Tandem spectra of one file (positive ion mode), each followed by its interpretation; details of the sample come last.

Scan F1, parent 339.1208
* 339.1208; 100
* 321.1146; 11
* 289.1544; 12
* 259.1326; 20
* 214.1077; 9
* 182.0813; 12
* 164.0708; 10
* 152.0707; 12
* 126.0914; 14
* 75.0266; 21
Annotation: Unknown. Elutes at 2.7 min.

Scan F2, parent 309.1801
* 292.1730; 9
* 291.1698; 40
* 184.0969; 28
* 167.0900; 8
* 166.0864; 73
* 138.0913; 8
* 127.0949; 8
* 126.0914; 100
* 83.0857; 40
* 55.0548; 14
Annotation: Best ion formula, uncertain: C19H26NaO2+. This ion alone may not settle the call. Some main peaks are unassigned, so the spectrum may be mixed. Elutes at 2.8 min.

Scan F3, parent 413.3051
* 413.3042; 86 [precursor]
* 396.2982; 33
* 395.2947; 98 [C27H39O2+ (H2O lost)]
* 377.2841; 70 [C27H37O+ (2 H2O lost)]
* 307.2010; 63
* 251.1792; 37 [C19H23+]
* 182.1177; 100
* 157.1013; 30 [C12H13+]
* 109.1012; 71 [C8H13+]
* 81.0701; 41 [C6H9+]
Annotation: Ion C27H41O3+, likely [M+H-2H2O]+ of C27H44O5; structure open. Class: Steroids and steroid derivatives. (p = 0.75). Elutes at 2.9 min.

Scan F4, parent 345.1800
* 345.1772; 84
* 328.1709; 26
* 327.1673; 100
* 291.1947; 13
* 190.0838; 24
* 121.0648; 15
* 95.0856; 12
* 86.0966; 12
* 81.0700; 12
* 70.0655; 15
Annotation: By mass alone: 95.0856 C7H11+, 86.0966 C5H12N+, 81.0700 C6H9+, 70.0655 C4H8N+. Possible markers: 70.0655 (proline immonium). Elutes at 2.8 min.

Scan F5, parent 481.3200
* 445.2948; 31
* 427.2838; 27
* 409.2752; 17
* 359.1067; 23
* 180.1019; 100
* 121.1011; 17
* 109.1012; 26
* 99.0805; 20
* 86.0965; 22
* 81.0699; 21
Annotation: By mass alone: 109.1012 C8H13+, 86.0965 C5H12N+, 81.0699 C6H9+. Possible markers: 86.0965 (leucine or isoleucine immonium). Elutes at 2.8 min.

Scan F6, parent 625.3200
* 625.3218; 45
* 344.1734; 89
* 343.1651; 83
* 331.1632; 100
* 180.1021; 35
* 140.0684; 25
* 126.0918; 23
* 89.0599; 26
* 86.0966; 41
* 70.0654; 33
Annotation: By mass alone: 89.0599 C4H9O2+, 86.0966 C5H12N+, 70.0654 C4H8N+. Possible markers: 89.0599 (polyethylene glycol unit), 86.0966 (leucine or isoleucine immonium), 70.0654 (proline immonium). Elutes at 2.8 min.

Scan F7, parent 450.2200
* 327.1198; 58 [C14H19N2O7+]
* 325.1393; 92 [C15H21N2O6+]
* 308.1121; 63 [C15H18NO6+]
* 182.0810; 31 [C9H12NO3+]
* 180.1018; 67 [C10H14NO2+]
* 120.0808; 30 [C8H10N+]
* 86.0966; 51 [C5H12N+]
* 81.0702; 29 [C6H9+]
* 72.0811; 100 [C4H10N+]
* 70.0655; 28 [C4H8N+]
Annotation: Best ion formula, uncertain: C22H32N3O7+. A better scan would help confirm this. (p = 0.69). Elutes at 2.8 min.

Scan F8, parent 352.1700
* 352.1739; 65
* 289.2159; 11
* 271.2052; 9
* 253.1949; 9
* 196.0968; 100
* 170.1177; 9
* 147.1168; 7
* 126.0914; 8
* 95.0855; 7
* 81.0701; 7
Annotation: By mass alone: 147.1168 C11H15+, 95.0855 C7H11+, 81.0701 C6H9+. Elutes at 2.7 min.

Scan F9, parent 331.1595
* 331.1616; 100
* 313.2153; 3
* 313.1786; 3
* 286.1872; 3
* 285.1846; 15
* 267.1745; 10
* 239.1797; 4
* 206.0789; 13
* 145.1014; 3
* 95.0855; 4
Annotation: By mass alone: 145.1014 C11H13+, 95.0855 C7H11+. Elutes at 2.8 min.

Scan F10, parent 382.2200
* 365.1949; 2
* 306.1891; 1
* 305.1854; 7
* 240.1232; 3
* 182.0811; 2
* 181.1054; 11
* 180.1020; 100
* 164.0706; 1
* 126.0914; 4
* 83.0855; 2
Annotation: Ranked ion formulas (unconfirmed): C20H32NO6+, score 0.28. Elutes at 2.9 min.

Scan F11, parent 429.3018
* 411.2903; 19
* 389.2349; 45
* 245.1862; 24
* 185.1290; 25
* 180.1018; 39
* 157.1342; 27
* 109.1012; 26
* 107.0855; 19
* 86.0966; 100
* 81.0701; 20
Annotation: Losses from the precursor: H2O to 411.2903. By mass alone: 157.1342 C8H17N2O+, 109.1012 C8H13+, 107.0855 C8H11+, 86.0966 C5H12N+, 81.0701 C6H9+. Possible markers: 86.0966 (leucine or isoleucine immonium). Elutes at 2.8 min.

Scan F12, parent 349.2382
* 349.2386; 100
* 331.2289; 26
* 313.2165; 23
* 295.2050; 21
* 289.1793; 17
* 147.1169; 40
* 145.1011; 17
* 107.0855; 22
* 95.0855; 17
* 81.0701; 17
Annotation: Losses from the precursor: H2O to 331.2289, 2 H2O to 313.2165, 3 H2O to 295.2050. By mass alone: 147.1169 C11H15+, 145.1011 C11H13+, 107.0855 C8H11+, 95.0855 C7H11+, 81.0701 C6H9+. Elutes at 2.8 min.

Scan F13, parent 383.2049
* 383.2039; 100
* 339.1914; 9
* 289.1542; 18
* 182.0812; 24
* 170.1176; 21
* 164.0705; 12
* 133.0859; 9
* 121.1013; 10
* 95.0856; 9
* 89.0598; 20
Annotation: By mass alone: 95.0856 C7H11+, 89.0598 C4H9O2+. Possible markers: 89.0598 (polyethylene glycol unit). Elutes at 2.8 min.

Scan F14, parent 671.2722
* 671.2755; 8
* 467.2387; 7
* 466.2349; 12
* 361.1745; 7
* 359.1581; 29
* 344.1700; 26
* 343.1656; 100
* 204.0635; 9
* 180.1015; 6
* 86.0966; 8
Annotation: By mass alone: 86.0966 C5H12N+. Elutes at 2.8 min.

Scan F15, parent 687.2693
* 590.3060; 25
* 589.3023; 69 [C33H41N4O6+ (H2O4S lost)]
* 465.2227; 21
* 464.2184; 47
* 344.1694; 25
* 343.1655; 100
* 303.1688; 22 [C17H23N2O3+]
* 180.1021; 50 [C10H14NO2+]
* 86.0965; 21 [C5H12N+]
* 70.0655; 16 [C4H8N+]
Annotation: Best ion formula, uncertain: C33H43N4O10S+. (p = 0.54). Elutes at 2.7 min.

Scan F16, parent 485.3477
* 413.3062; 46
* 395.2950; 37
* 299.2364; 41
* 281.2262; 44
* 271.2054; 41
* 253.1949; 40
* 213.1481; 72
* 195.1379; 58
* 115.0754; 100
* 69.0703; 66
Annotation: By mass alone: 69.0703 C5H9+. Elutes at 2.8 min.

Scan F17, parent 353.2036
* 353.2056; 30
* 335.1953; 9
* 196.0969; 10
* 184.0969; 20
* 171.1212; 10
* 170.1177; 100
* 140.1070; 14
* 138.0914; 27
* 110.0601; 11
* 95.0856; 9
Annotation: By mass alone: 95.0856 C7H11+. Ranked ion formulas (unconfirmed): C16H30N2NaO5+, score 0.11. Elutes at 2.8 min.

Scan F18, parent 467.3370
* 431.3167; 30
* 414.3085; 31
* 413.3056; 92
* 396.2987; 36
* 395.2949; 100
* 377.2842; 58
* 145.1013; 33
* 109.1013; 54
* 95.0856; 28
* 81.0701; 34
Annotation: Losses from the precursor: 2 H2O to 431.3167, 3 H2O to 413.3056. By mass alone: 145.1013 C11H13+, 109.1013 C8H13+, 95.0856 C7H11+, 81.0701 C6H9+. Elutes at 2.9 min.

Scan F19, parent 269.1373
* 269.1360; 37 [precursor]
* 251.1278; 41 [C14H19O4+ (H2O lost)]
* 233.1535; 24
* 233.1176; 45 [C14H17O3+ (2 H2O lost)]
* 209.1167; 21 [C12H17O3+ (C2H4O2 lost)]
* 205.1226; 26 [C13H17O2+ (CH2O2 + H2O lost)]
* 191.1067; 17 [C12H15O2+ (C2H6O3 lost)]
* 187.1119; 27 [C13H15O+ (CH6O4 lost)]
* 145.1013; 20 [C11H13+]
* 137.0598; 100 [C8H9O2+]
Annotation: Ion C14H21O5+, likely [M+H]+ of C14H20O5; structure open. (p = 0.73). Elutes at 2.8 min.
Structure candidates for C14H20O5 [M+H]+, most likely first: CC1CCC2CC(=O)OC3OC4(C)CCC1C23OO4, p=34%; CC1CCC2C(C)C(=O)OC3OC4(C)CC1C32OO4, p=5%; CC1CCC2C(C)C(=O)OC3OC4CCC1C32OO4, p=3%; something else, p=58%

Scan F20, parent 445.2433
* 305.1854; 4
* 267.1701; 9 [C14H23N2O3+]
* 250.1437; 13 [C14H20NO3+]
* 181.1055; 11
* 180.1020; 100 [C10H14NO2+]
* 142.0695; 5
* 141.0658; 69 [C6H9N2O2+]
* 137.0598; 7 [C8H9O2+]
* 81.0701; 4
* 72.0811; 8 [C4H10N+]
Annotation: Best ion formula, uncertain: C18H33N6O7+. This spectrum alone may not be enough to confirm it. (p = 0.60). Elutes at 2.8 min.

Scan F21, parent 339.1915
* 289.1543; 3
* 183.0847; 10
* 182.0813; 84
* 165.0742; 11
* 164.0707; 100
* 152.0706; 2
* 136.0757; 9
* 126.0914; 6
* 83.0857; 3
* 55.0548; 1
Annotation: Best ion formula, uncertain: C20H28NaO3+. This ion alone may not settle the call. Some main peaks are unassigned, so the spectrum may be mixed. Elutes at 2.8 min.

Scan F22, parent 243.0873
* 243.0877; 100 [precursor]
* 217.0805; 2
* 216.0771; 11 [C11H10N3O2+ (HCN lost)]
* 200.0818; 3 [C11H10N3O+ (HNCO lost)]
* 194.1175; 5
* 189.0913; 2
* 179.1066; 2
* 172.0869; 11 [C10H10N3+ (C2HNO2 lost)]
* 161.0963; 2
* 119.0855; 2 [C9H11+]
Annotation: Likely lumichrome, Cc1cc2nc3[nH]c(=O)[nH]c(=O)c3nc2cc1C (C12H10N4O2, [M+H]+). Class: Pteridines and derivatives. (p = 0.76). Elutes at 2.7 min.
Structure candidates for C12H10N4O2 [M+H]+, most likely first: lumichrome, Cc1cc2nc3[nH]c(=O)[nH]c(=O)c3nc2cc1C, p=76%; 8,9-dimethyl-1H-pyrimido[5,4-c]cinnoline-2,4-dione, Cc1cc2nnc3c(=O)[nH]c(=O)[nH]c3c2cc1C, p=5%; something else, p=19%

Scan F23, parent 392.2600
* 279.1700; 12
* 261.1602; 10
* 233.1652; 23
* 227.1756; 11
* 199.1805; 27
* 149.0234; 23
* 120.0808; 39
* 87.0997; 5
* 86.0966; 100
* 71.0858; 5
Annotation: By mass alone: 120.0808 C8H10N+, 86.0966 C5H12N+, 71.0858 C5H11+. Possible markers: 120.0808 (phenylalanine immonium), 86.0966 (leucine or isoleucine immonium). Elutes at 2.8 min.

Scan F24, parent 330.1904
* 330.1905; 88 [precursor]
* 313.1805; 25
* 312.1801; 100 [C16H26NO5+ (H2O lost)]
* 294.1691; 28 [C16H24NO4+ (2 H2O lost)]
* 277.1429; 27 [C16H21O4+ (2 H2O + NH3 lost)]
* 157.1338; 26
* 146.0813; 27 [C6H12NO3+]
* 128.0707; 45 [C6H10NO2+]
* 121.1012; 30
* 86.0966; 34 [C5H12N+]
Annotation: Composition C16H28NO6+; not identified further. A better scan would help confirm this. (p = 0.91). Elutes at 2.7 min.

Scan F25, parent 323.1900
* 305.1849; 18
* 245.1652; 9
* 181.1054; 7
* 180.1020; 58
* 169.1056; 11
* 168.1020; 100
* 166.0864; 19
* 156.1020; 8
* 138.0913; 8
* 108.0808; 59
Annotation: By mass alone: 108.0808 C7H10N+. Elutes at 2.8 min.

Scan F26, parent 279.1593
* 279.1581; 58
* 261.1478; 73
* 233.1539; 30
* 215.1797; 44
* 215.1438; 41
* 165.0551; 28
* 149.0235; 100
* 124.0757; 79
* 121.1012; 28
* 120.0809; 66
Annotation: Losses from the precursor: H2O to 261.1478, CH2O2 to 233.1539, CH2O2 + H2O to 215.1438. By mass alone: 120.0809 C8H10N+. Possible markers: 120.0809 (phenylalanine immonium). Elutes at 2.9 min.

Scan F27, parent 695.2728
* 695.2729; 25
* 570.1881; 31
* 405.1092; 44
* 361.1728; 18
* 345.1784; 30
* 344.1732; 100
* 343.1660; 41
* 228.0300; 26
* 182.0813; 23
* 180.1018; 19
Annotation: Unassigned. Elutes at 2.9 min.

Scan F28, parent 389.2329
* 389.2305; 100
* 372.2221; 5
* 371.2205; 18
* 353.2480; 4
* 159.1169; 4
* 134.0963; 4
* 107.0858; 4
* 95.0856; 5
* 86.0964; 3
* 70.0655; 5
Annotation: Losses from the precursor: H2O to 371.2205. Ranked ion formulas (unconfirmed): C24H29N4O+, score 0.64. If right, neutral C24H28N4O, [M+H]+. Under C24H29N4O+: assigned ions: 371.2205 C24H27N4+, 159.1169 C12H15+, 134.0963 C9H12N+, 107.0858 C8H11+, 95.0856 C7H11+, 86.0964 C5H12N+, 70.0655 C4H8N+. Elutes at 2.9 min.

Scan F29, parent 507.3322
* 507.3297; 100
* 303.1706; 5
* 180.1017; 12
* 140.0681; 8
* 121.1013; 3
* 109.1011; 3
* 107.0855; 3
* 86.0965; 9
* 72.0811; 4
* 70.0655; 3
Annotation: By mass alone: 109.1011 C8H13+, 107.0855 C8H11+, 86.0965 C5H12N+, 72.0811 C4H10N+, 70.0655 C4H8N+. Possible markers: 86.0965 (leucine or isoleucine immonium), 70.0655 (proline immonium). Elutes at 2.9 min.

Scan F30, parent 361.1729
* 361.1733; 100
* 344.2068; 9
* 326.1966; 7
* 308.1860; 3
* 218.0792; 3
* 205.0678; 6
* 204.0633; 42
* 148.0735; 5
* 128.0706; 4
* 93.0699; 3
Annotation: By mass alone: 93.0699 C7H9+. Elutes at 2.8 min.

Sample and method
Sample origin: Rattus norvegicus
MS platform: Q Exactive
Sample metadata: material: feces
Study: ONR RatStudy
Tags: Sleep Deprivation
Accession: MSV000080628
